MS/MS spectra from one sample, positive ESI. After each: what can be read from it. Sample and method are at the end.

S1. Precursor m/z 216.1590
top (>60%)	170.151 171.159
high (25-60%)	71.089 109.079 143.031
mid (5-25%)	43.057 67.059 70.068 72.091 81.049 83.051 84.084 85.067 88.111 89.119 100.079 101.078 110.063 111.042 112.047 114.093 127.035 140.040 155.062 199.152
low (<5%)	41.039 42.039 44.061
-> Tentative composition C11H22NO3+. Some main peaks are unassigned, so the spectrum may be mixed. RT = 360 s

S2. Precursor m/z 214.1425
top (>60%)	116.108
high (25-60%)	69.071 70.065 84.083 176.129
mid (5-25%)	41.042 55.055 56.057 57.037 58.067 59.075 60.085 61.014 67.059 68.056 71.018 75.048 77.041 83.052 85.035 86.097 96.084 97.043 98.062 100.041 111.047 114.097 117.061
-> Tentative composition C11H20NO3+. This spectrum alone may not be enough to confirm it. RT = 360 s.
Peak assignments: 55.055 = C4H7+; 58.067 = C3H8N+; 69.071 = C5H9+; 70.065 = C4H8N+; 84.083 = C5H10N+; 86.097 = C5H12N+; 98.062 = C5H8NO+; 100.041 = C4H6NO2+; 116.108 = C6H14NO+ (loss of C5H6O2); 176.129 = C8H18NO3+ (loss of C3H2)

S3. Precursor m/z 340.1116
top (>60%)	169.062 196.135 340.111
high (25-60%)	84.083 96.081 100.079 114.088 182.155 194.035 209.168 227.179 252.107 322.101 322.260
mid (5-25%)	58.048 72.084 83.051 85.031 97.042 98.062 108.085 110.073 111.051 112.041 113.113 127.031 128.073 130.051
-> Low-mass fragments fit 112.041 C5H6NO2+, 98.062 C5H8NO+, 84.083 C5H10N+, 83.051 C5H7O+. Formula: undetermined. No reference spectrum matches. RT = 358 s

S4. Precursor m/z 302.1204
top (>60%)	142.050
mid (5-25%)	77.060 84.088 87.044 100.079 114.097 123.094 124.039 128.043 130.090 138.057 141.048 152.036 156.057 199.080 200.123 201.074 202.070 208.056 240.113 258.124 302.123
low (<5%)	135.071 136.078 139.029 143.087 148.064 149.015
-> Low-mass fragments fit 123.094 C7H11N2+, 87.044 C4H7O2+, 77.060 C3H9O2+. Formula: undetermined. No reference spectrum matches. RT = 358 s

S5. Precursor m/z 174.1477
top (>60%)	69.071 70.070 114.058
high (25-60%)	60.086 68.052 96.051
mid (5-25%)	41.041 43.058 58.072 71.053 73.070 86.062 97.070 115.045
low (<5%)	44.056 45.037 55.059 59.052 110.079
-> Tentative composition C9H20NO2+. Some main peaks are unassigned, so the spectrum may be mixed. RT = 360 s

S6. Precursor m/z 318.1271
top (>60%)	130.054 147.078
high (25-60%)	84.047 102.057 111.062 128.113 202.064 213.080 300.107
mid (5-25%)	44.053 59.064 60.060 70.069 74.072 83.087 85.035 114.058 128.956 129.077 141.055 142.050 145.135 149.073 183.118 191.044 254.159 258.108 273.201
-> Neutral losses: C2H4O2 to 258.108. Low-mass fragments fit 102.057 C4H8NO2+, 83.087 C6H11+, 74.072 C2H8N3+. Formula: undetermined. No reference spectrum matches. RT = 358 s

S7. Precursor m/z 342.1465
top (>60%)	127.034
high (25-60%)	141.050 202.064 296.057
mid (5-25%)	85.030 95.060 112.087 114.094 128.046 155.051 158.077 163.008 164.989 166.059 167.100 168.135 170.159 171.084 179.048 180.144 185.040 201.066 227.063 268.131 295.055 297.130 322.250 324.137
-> Neutral losses: CH3NO to 297.130. Low-mass fragments fit 85.030 C4H5O2+. Formula: undetermined. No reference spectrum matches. RT = 359 s

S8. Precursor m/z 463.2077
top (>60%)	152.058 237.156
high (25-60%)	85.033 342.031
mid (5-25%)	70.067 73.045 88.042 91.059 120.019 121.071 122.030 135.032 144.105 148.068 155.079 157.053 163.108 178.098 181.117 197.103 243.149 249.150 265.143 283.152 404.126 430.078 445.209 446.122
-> Low-mass fragments fit 163.108 C6H15N2O3+, 70.067 C4H8N+. Formula: undetermined. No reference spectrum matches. RT = 359 s

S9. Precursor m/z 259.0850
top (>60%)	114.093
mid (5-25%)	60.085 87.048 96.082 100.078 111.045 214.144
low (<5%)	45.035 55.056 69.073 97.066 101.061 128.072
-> Low-mass fragments fit 100.078 C5H10NO+, 96.082 C6H10N+. Ranked ion formulas (unconfirmed): C14H12FN2O2+ 0.10. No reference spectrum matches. RT = 358 s

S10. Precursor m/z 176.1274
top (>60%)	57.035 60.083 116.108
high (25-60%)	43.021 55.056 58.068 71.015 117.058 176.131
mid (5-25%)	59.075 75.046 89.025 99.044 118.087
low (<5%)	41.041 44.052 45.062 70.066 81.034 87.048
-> Tentative composition C8H18NO3+. This spectrum alone may not be enough to confirm it. Some main peaks are unassigned, so the spectrum may be mixed. RT = 360 s

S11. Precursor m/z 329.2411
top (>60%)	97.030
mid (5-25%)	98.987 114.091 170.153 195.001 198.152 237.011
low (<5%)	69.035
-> Ranked ion formulas (unconfirmed): C17H33N2O4+ 0.35. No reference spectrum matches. The spectrum may be mixed. RT = 359 s

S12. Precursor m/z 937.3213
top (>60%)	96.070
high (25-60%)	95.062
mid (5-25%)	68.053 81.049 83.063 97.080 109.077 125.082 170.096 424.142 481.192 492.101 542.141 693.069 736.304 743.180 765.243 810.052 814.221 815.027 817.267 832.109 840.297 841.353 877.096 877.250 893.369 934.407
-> Low-mass fragments fit 109.077 C6H9N2+, 95.062 C5H7N2+. Formula: undetermined. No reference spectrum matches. RT = 358 s

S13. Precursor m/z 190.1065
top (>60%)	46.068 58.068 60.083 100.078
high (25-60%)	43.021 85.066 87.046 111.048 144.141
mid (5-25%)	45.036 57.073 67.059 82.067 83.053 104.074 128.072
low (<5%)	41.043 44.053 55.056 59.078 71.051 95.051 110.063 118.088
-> Composition C8H16NO4+; not identified further. Some main peaks are unassigned, so the spectrum may be mixed. RT = 359 s

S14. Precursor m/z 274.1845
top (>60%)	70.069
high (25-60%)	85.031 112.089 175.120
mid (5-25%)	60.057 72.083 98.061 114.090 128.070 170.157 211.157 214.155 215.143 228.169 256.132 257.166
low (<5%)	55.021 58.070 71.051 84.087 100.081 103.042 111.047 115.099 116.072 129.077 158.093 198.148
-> C11H24N5O3+; most likely C11H23N5O3 as [M+H]+. No structure assigned. Some main peaks are unassigned, so the spectrum may be mixed. RT = 359 s

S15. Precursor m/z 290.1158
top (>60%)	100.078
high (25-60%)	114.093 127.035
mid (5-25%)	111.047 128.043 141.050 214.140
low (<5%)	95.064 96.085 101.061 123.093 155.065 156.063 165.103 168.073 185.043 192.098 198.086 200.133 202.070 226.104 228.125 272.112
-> Low-mass fragments fit 100.078 C5H10NO+. Ranked ion formulas (unconfirmed): C11H20N3O4S+ 0.25. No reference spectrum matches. RT = 358 s

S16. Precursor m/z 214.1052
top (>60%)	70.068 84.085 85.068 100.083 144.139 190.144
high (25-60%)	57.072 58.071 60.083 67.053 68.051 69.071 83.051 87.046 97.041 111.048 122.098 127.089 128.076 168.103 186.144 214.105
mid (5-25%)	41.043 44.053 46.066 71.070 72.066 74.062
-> Neutral losses: CH2O2 to 168.103. Low-mass fragments fit 69.071 C5H9+, 46.066 C2H8N+. Formula: undetermined. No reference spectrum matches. RT = 359 s

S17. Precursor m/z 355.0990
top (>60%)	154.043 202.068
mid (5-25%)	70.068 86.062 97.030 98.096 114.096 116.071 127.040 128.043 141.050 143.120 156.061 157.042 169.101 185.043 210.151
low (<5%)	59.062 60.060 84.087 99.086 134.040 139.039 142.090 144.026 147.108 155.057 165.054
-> Low-mass fragments fit 143.120 C7H15N2O+, 116.071 C5H10NO2+, 98.096 C6H12N+, 86.062 C4H8NO+. Formula: undetermined. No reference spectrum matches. RT = 359 s

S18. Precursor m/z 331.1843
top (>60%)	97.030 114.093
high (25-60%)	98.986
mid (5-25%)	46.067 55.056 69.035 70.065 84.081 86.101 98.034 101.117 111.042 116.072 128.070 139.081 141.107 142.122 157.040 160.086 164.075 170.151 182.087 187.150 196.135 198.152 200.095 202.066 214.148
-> Low-mass fragments fit 116.072 C5H10NO2+, 84.081 C5H10N+, 70.065 C4H8N+, 69.035 C4H5O+. Formula: undetermined. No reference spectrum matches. RT = 359 s

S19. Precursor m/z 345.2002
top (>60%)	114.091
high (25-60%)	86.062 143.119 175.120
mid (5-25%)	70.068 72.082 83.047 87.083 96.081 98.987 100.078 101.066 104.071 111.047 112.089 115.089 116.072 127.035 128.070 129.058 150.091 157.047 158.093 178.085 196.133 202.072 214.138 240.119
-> Low-mass fragments fit 116.072 C5H10NO2+, 115.089 C5H11N2O+, 104.071 C4H10NO2+, 100.078 C5H10NO+, 86.062 C4H8NO+, 72.082 C4H10N+. Formula: undetermined. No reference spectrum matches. RT = 359 s

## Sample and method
Organism or sample type: Haliotis discus hannai
Acquired on: ABI Sciex 5600 TripleTOF
Treatment: 31 °C acute heat for 3 hours
Method: positive ion mode, HILIC
Material: hepatopancreas
Acclimation: 30 °C for 62 days
Run details: chromatography: HILIC; Acquity UPLC BEH Amide (100 x 2.1mm, 1.7µm); heat exposure: group H exposure to 31°C for 3hours
Study: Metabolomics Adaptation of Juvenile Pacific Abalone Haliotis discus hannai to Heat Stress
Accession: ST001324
